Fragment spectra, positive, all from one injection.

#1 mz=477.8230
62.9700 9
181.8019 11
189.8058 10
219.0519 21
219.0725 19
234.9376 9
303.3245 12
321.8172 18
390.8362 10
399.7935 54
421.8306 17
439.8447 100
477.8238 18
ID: Reads as inorganic or metal-containing ion. Estimated probability 0.65. tR 49 s.

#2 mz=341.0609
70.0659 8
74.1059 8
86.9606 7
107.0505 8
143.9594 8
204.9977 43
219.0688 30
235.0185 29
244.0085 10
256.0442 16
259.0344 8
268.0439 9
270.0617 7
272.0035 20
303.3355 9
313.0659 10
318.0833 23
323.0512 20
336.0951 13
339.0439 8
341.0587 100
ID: Precursor loses H2O to 323.0512, CO to 313.0659. Formula: undetermined. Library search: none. tR 67 s.

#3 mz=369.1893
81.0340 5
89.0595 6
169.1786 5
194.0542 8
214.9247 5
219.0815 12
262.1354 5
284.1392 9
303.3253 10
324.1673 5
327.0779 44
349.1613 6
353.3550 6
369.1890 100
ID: By mass alone: 89.0595 C4H9O2+, 81.0340 C5H5O+. Formula: undetermined. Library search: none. tR 89 s.

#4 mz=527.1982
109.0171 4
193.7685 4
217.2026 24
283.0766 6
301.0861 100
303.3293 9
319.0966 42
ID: Formula candidates: C22H31N4O11+, score 0.08. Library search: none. tR 104 s.

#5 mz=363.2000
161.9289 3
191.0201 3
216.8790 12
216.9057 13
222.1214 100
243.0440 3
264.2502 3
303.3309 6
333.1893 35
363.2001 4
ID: Tentative composition C16H28N4NaO4+. Class: Carboxylic acids and derivatives. Estimated probability 0.73. tR 112 s.
Fragment ions: 363.2001: precursor; 222.1214: C9H17N3NaO2+ (C7H11NO2 lost)

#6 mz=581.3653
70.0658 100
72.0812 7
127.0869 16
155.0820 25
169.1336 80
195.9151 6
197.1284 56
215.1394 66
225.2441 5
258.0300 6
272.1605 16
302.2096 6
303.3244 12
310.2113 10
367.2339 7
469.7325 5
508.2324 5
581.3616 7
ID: Tentatively CC(C)CC(NC(=O)C(NC(=O)C1CCCN1)C(C)C)C(=O)NCC(=O)N1CCCC1C(=O)NC(C(=O)O)C(C)C or a related isomer (C28H48N6O7, [M+H]+). Class: Polypeptides. Estimated probability 0.51. tR 116 s.
Fragment ions: 581.3616: precursor; 367.2339: C18H31N4O4+; 303.3244: C15H39N6+; 272.1605: C12H22N3O4+; 215.1394: C10H19N2O3+; 197.1284: C10H17N2O2+; 169.1336: C9H17N2O+; 155.0820: C7H11N2O2+; 127.0869: C6H11N2O+; 72.0812: C4H10N+; 70.0658: C4H8N+
Possible structures for C28H48N6O7 [M+H]+ (probability): CC(C)CC(NC(=O)C(NC(=O)C1CCCN1)C(C)C)C(=O)NCC(=O)N1CCCC1C(=O)NC(C(=O)O)C(C)C (0.42); something else (0.58)

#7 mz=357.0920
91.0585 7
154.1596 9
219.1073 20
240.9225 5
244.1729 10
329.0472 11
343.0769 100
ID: By mass alone: 154.1596 C10H20N+. Formula candidates: C14H22BrN4O2+, score 0.09. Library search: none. tR 116 s.

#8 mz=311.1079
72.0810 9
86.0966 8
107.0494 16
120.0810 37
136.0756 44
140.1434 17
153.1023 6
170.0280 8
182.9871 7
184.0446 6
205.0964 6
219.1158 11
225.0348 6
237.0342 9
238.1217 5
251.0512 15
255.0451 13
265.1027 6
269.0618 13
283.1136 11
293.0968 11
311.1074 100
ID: Precursor loses CO to 283.1136, C3H6 to 269.0618, CH2O2 to 265.1027, C4H8 to 255.0451. Formula candidates: C10H19N2O9+, score 0.56. Top candidate: [M+H]+ of C10H18N2O9. If C10H19N2O9+: fragment formulas: 283.1136 C9H19N2O8+, 269.0618 C7H13N2O9+, 251.0512 C7H11N2O8+, 153.1023 C8H13N2O+, 136.0756 C8H10NO+, 120.0810 C8H10N+, 107.0494 C7H7O+, 86.0966 C5H12N+, 72.0810 C4H10N+. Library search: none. tR 118 s.

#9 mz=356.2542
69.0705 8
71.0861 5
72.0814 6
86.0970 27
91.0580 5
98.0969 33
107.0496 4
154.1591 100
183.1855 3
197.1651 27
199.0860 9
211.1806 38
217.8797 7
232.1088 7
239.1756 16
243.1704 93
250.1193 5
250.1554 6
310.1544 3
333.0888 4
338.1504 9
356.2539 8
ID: Likely formula C18H33N3O4 ([M+H]+, ion C18H34N3O4+). Class: Carboxylic acids and derivatives. Estimated probability 0.79. tR 133 s.
Fragment ions: 356.2539: precursor; 243.1704: C12H23N2O3+ (C6H11NO lost); 239.1756: C13H23N2O2+ (C5H11NO2 lost); 211.1806: C12H23N2O+ (C6H11NO3 lost); 197.1651: C11H21N2O+ (C7H13NO3 lost); 154.1591: C10H20N+; 107.0496: C7H7O+; 98.0969: C6H12N+; 86.0970: C5H12N+; 72.0814: C4H10N+; 71.0861: C5H11+; 69.0705: C5H9+

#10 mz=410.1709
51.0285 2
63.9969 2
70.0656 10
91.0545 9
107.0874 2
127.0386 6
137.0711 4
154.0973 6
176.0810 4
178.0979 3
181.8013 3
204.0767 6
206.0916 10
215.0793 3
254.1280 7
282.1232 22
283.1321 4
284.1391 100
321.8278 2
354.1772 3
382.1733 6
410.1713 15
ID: By mass alone: 91.0545 C7H7+, 70.0656 C4H8N+. Formula: undetermined. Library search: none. tR 134 s.

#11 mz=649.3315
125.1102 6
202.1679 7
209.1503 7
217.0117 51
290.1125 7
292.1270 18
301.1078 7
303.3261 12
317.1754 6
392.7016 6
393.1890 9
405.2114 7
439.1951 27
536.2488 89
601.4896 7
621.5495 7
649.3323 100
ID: Tentatively Isoleucine, L-prolyl-phenylalanyl-prolylglycyl-prolyl-, CCC(C)C(NC(=O)C1CCCN1C(=O)CNC(=O)C1CCCN1C(=O)C(Cc1ccccc1)NC(=O)C1CCCN1)C(=O)O or a related isomer (C32H46N6O7, [M+Na]+). Class: Polypeptides. Estimated probability 0.63. tR 135 s.
Fragment ions: 649.3323: precursor; 536.2488: C26H35N5NaO6+ (C6H11NO lost); 292.1270: C12H19N3NaO4+; 290.1125: C12H17N3NaO4+; 209.1503: C8H21N2O4+
Possible structures for C32H46N6O7 [M+Na]+ (probability): Isoleucine, L-prolyl-phenylalanyl-prolylglycyl-prolyl-, CCC(C)C(NC(=O)C1CCCN1C(=O)CNC(=O)C1CCCN1C(=O)C(Cc1ccccc1)NC(=O)C1CCCN1)C(=O)O (0.63); CC(C)CC(NC(=O)C1CCCN1C(=O)CNC(=O)C1CCCN1C(=O)C(Cc1ccccc1)NC(=O)C1CCCN1)C(=O)O (in silico) (0.03); something else (0.34)

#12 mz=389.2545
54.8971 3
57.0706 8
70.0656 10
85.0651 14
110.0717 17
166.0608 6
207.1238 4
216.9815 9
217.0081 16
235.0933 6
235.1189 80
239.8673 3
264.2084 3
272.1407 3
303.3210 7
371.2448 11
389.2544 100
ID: Tentative composition C21H33N4O3+. This scan alone may not settle the call. Estimated probability 0.71. tR 138 s.
Fragment ions: 389.2544: precursor; 371.2448: C21H31N4O2+ (H2O lost); 264.2084: C15H26N3O+ (C6H7NO2 lost); 235.1189: C11H15N4O2+ (C10H18O lost); 207.1238: C10H15N4O+ (C11H18O2 lost); 166.0608: C7H8N3O2+; 110.0717: C5H8N3+; 85.0651: C5H9O+; 70.0656: C4H8N+; 57.0706: C4H9+

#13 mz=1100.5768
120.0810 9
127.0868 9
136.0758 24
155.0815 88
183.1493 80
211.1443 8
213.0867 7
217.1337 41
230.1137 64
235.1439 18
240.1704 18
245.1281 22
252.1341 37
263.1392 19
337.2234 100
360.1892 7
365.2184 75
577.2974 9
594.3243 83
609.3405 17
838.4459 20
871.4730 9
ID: Tentatively CCC(C)C(NC(=O)C1CCCN1C(=O)CNC(=O)C1CCCN1C(=O)C(Cc1ccccc1)NC(=O)C1CCCN1C(=O)C(Cc1ccc(O)cc1)NC(=O)C(N)C(C)C)C(=O)N1CCCC1C(=O)NC(CC(N)=O)C(=O)O or a related isomer (C55H77N11O13, [M+H]+). Class: Carboxylic acids and derivatives. Estimated probability 0.51. tR 148 s.
Fragment ions: 263.1392: C14H19N2O3+; 252.1341: C12H18N3O3+; 245.1281: C12H15N5O+•; 240.1704: C12H22N3O2+; 235.1439: C13H19N2O2+; 230.1137: C9H16N3O4+; 217.1337: C13H17N2O+; 213.0867: C9H13N2O4+; 211.1443: C11H19N2O2+; 183.1493: C10H19N2O+; 155.0815: C7H11N2O2+; 136.0758: C8H10NO+; 127.0868: C6H11N2O+; 120.0810: C8H10N+
Possible structures for C55H77N11O13 [M+H]+ (probability): CCC(C)C(NC(=O)C1CCCN1C(=O)CNC(=O)C1CCCN1C(=O)C(Cc1ccccc1)NC(=O)C1CCCN1C(=O)C(Cc1ccc(O)cc1)NC(=O)C(N)C(C)C)C(=O)N1CCCC1C(=O)NC(CC(N)=O)C(=O)O (0.20); something else (0.80)

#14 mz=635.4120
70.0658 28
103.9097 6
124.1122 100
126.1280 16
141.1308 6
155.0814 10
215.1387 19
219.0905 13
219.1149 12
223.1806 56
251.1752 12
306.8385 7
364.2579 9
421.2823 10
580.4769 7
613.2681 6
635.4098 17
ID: By mass alone: 126.1280 C8H16N+, 124.1122 C8H14N+, 70.0658 C4H8N+. Commonly read as 70.0658 (proline immonium), though other structures fit. Formula: undetermined. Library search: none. tR 159 s.

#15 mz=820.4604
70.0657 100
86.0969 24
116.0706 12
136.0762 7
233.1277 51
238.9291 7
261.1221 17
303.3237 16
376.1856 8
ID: By mass alone: 136.0762 C8H10NO+, 116.0706 C5H10NO2+, 86.0969 C5H12N+, 70.0657 C4H8N+. Commonly read as 86.0969 (leucine or isoleucine immonium), 70.0657 (proline immonium), though other structures fit. Formula: undetermined. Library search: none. tR 174 s.

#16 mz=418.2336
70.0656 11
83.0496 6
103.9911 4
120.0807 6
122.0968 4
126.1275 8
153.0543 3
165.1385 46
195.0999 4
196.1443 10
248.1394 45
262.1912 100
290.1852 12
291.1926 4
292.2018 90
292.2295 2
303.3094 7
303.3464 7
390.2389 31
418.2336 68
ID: Precursor loses CO to 390.2389. By mass alone: 120.0807 C8H10N+, 83.0496 C5H7O+, 70.0656 C4H8N+. Formula: undetermined. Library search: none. tR 180 s.

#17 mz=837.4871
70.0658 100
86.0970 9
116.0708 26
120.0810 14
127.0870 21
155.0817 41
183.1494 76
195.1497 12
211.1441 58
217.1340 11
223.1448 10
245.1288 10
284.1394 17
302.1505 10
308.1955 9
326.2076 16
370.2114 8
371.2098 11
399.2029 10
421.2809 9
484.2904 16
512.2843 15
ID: By mass alone: 155.0817 C7H11N2O2+, 127.0870 C6H11N2O+, 120.0810 C8H10N+, 116.0708 C5H10NO2+, 86.0970 C5H12N+, 70.0658 C4H8N+. Commonly read as 70.0658 (proline immonium), though other structures fit. Formula: undetermined. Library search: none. tR 180 s.

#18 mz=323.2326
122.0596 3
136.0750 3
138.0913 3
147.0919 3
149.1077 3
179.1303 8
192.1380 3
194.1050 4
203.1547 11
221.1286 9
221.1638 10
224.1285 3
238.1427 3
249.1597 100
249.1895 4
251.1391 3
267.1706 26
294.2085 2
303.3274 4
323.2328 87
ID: Tentative composition C18H31N2O3+. Estimated probability 0.64. tR 186 s.
Fragment ions: 323.2328: precursor; 267.1706: C14H23N2O3+ (C4H8 lost); 249.1597: C14H21N2O2+ (C4H10O lost); 221.1286: C12H17N2O2+ (C6H14O lost); 203.1547: C13H19N2+ (C5H12O3 lost)

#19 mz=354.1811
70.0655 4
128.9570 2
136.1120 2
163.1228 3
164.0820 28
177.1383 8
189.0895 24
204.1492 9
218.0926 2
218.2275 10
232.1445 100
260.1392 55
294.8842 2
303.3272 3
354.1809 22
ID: Likely formula C20H23N3O3 ([M+H]+, ion C20H24N3O3+). Estimated probability 0.80. tR 191 s.
Fragment ions: 354.1809: precursor; 260.1392: C14H18N3O2+ (C6H6O lost); 232.1445: C13H18N3O+ (C7H6O2 lost); 204.1492: C12H18N3+ (C8H6O3 lost); 189.0895: C10H11N3O+•; 177.1383: C11H17N2+ (C9H7NO3 lost); 164.0820: C8H10N3O+ (C12H14O2 lost)

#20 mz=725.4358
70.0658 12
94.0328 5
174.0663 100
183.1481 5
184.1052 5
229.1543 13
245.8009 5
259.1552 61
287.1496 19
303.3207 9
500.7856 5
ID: By mass alone: 174.0663 C9H8N3O+, 70.0658 C4H8N+. Formula: undetermined. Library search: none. tR 196 s.

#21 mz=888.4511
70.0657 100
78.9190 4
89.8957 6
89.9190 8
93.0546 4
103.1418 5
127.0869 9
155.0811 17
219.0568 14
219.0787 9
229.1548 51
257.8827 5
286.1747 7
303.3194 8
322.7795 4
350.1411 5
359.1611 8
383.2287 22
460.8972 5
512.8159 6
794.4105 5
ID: By mass alone: 127.0869 C6H11N2O+, 70.0657 C4H8N+. Commonly read as 70.0657 (proline immonium), though other structures fit. Formula: undetermined. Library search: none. tR 221 s.

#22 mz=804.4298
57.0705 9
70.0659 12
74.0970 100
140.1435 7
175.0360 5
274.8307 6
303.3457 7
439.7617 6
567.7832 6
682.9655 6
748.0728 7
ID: By mass alone: 140.1435 C9H18N+, 74.0970 C4H12N+, 57.0705 C4H9+. Formula: undetermined. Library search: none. tR 231 s.

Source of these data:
Sample origin: Staphylococcus
Instrument: Q Exactive HF
Preparation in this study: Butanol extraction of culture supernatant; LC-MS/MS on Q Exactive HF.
Study design: Butanol-extracted peptides from bacterial culture supernatants of Staphylococcus were analysed by non-targeted LC-MS/MS. The design includes heterologous expression of an antimicrobial peptide gene cluster and knockouts of individual cluster genes, plus cultures in different media.
Medium: TSB
Dataset: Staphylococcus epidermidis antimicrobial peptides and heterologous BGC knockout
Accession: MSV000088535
